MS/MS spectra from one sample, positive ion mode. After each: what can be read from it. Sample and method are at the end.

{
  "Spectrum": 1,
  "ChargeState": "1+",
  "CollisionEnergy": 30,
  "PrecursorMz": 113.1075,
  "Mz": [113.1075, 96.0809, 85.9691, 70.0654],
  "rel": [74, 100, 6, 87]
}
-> Likely formula C6H12N2 ([M+H]+, ion C6H13N2+). (p = 0.89). tR 14.3 min.
Peaks:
70.0654: C4H8N+ loss of C2H5N
96.0809: C6H10N+ loss of NH3
113.1075: precursor

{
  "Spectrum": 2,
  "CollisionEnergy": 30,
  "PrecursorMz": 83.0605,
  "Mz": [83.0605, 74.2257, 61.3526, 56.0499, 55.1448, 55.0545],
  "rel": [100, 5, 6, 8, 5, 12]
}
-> Likely formula C4H6N2 ([M+H]+, ion C4H7N2+). tR 14.4 min.

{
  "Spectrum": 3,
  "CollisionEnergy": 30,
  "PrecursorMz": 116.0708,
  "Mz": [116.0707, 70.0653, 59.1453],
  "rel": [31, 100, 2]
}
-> Likely formula C5H9NO2 ([M+H]+, ion C5H10NO2+). Class: Carboxylic acids and derivatives. A better scan would help confirm this. (p = 0.73). tR 14.3 min.
Peaks:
70.0653: C4H8N+ loss of CH2O2
116.0707: precursor
Structure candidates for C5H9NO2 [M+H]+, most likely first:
Proline, O=C(O)C1CCCN1: 0.32
something else: 0.68

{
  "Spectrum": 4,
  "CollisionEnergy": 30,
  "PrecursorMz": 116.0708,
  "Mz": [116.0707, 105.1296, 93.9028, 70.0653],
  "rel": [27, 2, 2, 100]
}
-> Likely formula C5H9NO2 ([M+H]+, ion C5H10NO2+). Class: Carboxylic acids and derivatives. (p = 0.78). tR 14.3 min.
Peaks:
70.0653: C4H8N+ loss of CH2O2
116.0707: precursor
Structure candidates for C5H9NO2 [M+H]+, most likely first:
Proline, O=C(O)C1CCCN1: 0.36
something else: 0.64

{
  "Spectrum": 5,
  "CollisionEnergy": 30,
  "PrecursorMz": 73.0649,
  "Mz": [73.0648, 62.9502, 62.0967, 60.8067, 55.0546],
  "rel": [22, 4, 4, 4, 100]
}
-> Composition C4H9O+; not identified further. A better scan would help confirm this. (p = 0.98). tR 14.4 min.
Peaks:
55.0546: C4H7+ loss of H2O
73.0648: precursor
Structure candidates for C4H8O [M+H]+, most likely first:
2-methylpropanal, CC(C)C=O: 0.13
Butanone, CCC(C)=O: 0.07
Butanal, CCCC=O: 0.03
something else: 0.77

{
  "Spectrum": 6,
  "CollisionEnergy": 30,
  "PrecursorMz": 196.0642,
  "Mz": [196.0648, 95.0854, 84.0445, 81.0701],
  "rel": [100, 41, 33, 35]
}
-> Best ion formula, uncertain: C6H14NO4S+. A better scan would help confirm this. (p = 0.87) The spectrum may be mixed. tR 14.4 min.
Peaks:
81.0701: C6H9+
84.0445: C4H6NO+
196.0648: precursor

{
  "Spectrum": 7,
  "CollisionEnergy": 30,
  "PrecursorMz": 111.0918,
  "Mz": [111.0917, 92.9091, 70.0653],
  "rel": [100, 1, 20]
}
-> Composition C6H11N2+; not identified further. A better scan would help confirm this. (p = 0.97). tR 14.3 min.
Peaks:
70.0653: C4H8N+ loss of C2H3N
111.0917: precursor

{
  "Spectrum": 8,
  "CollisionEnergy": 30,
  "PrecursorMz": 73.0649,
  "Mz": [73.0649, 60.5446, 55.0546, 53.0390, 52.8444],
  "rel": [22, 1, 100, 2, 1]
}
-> Likely formula C4H8O ([M+H]+, ion C4H9O+). Class: Organooxygen compounds. (p = 0.95). tR 14.3 min.
Peaks:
55.0546: C4H7+ loss of H2O
73.0649: precursor
Structure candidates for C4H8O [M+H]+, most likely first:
Butanone, CCC(C)=O: 0.47
2-methylpropanal, CC(C)C=O: 0.11
something else: 0.42

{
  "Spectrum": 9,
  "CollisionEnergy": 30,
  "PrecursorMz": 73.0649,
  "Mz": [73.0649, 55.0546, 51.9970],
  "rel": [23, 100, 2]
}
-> Composition C4H9O+; not identified further. (p = 1.00). tR 14.3 min.
Peaks:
55.0546: C4H7+ loss of H2O
73.0649: precursor
Structure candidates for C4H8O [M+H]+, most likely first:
2-methylpropanal, CC(C)C=O: 0.14
Butanone, CCC(C)=O: 0.07
Butanal, CCCC=O: 0.03
something else: 0.76

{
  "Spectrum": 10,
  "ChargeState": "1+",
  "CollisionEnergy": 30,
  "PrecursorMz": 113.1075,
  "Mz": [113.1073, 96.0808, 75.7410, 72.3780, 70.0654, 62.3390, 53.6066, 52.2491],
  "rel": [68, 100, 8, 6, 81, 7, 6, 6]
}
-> Composition C6H13N2+; not identified further. (p = 1.00). tR 14.3 min.
Peaks:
70.0654: C4H8N+ loss of C2H5N
96.0808: C6H10N+ loss of NH3
113.1073: precursor
Structure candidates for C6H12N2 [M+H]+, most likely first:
2,4,5-trimethyl-2,3-dihydro-1H-imidazole, CC1=C(C)NC(C)N1: 0.07
5,6-dimethyl-1,2,3,6-tetrahydropyrazine, CC1=NCCNC1C: 0.07
1,2,3,6,7,8-hexahydro-1,4-diazocine, C1=NCCNCCC1: 0.07
1-[(2R)-pyrrolidin-2-yl]ethanimine, CC(=N)C1CCCN1: 0.03
something else: 0.76

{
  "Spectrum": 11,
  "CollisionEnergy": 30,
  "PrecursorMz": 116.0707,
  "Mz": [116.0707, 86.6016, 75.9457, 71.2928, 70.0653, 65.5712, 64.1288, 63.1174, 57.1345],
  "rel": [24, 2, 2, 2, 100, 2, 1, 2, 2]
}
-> Likely formula C5H9NO2 ([M+H]+, ion C5H10NO2+). Class: Carboxylic acids and derivatives. A better scan would help confirm this. (p = 0.73). tR 14.4 min.
Peaks:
70.0653: C4H8N+ loss of CH2O2
116.0707: precursor
Structure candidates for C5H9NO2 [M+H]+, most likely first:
Proline, O=C(O)C1CCCN1: 0.32
something else: 0.68

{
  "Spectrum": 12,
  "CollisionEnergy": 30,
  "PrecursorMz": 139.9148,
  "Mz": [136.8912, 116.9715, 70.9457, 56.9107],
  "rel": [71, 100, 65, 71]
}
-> Likely inorganic or metal-containing ion. (p = 0.65). tR 14.4 min.

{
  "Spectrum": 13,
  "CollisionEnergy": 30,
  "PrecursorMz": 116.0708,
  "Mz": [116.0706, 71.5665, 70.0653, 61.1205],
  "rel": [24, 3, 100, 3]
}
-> Likely formula C5H9NO2 ([M+H]+, ion C5H10NO2+). Class: Carboxylic acids and derivatives. A better scan would help confirm this. (p = 0.73). tR 14.5 min.
Peaks:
70.0653: C4H8N+ loss of CH2O2
116.0706: precursor
Structure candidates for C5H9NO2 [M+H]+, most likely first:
Proline, O=C(O)C1CCCN1: 0.32
something else: 0.68

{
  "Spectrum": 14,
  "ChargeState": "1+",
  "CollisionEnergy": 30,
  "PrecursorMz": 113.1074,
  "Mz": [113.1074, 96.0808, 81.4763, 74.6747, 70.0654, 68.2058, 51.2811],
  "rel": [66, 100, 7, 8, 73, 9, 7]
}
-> Composition C6H13N2+; not identified further. (p = 1.00). tR 14.5 min.
Peaks:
70.0654: C4H8N+ loss of C2H5N
96.0808: C6H10N+ loss of NH3
113.1074: precursor
Structure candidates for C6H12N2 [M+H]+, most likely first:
2,4,5-trimethyl-2,3-dihydro-1H-imidazole, CC1=C(C)NC(C)N1: 0.07
5,6-dimethyl-1,2,3,6-tetrahydropyrazine, CC1=NCCNC1C: 0.07
1,2,3,6,7,8-hexahydro-1,4-diazocine, C1=NCCNCCC1: 0.07
1-[(2R)-pyrrolidin-2-yl]ethanimine, CC(=N)C1CCCN1: 0.03
something else: 0.76

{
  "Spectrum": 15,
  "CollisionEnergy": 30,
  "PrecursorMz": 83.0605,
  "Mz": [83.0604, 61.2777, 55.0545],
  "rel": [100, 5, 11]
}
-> Composition C4H7N2+; not identified further. A better scan would help confirm this. tR 14.4 min.

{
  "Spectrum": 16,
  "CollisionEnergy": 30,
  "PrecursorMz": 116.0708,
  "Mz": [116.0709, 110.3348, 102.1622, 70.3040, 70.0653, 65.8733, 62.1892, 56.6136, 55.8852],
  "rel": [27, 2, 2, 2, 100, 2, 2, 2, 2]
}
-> Likely Proline, O=C(O)C1CCCN1 (C5H9NO2, [M+H]+). Class: Carboxylic acids and derivatives. A better scan would help confirm this. (p = 0.84). tR 14.4 min.
Peaks:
70.0653: C4H8N+ pyrrolinium (proline/pyrrolidine immonium)
116.0709: precursor
Structure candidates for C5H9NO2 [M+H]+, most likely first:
Proline, O=C(O)C1CCCN1: 0.84
something else: 0.16

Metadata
Sample origin: Arabidopsis thaliana
MS platform: Thermo Q Exactive HF hybrid Orbitrap
Method: HILIC amide, positive mode
Material: plant tissue
Dataset: Arabidopsis Nit1 knockout metabolomics
